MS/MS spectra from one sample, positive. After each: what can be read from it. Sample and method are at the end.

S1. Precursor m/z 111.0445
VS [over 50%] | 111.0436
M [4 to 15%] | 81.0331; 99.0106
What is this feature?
Composition C6H7O2+; not identified further. This scan alone may not settle the call. RT 36 s.

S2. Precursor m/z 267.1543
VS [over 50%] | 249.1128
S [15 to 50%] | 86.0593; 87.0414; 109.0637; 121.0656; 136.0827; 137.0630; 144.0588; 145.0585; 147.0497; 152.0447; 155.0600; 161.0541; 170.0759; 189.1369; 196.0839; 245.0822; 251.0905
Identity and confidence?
Fragments with one fitting formula: 152.0447 C6H6N3O2+, 86.0593 C4H8NO+. No confident formula. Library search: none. RT 137 s.

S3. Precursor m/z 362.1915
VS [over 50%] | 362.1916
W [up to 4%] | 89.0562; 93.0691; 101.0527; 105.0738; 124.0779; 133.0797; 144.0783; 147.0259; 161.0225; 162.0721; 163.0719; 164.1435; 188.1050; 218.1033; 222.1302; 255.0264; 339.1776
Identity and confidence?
Fragments with one fitting formula: 164.1435 C11H18N+, 93.0691 C7H9+. No confident formula. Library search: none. RT 177 s.
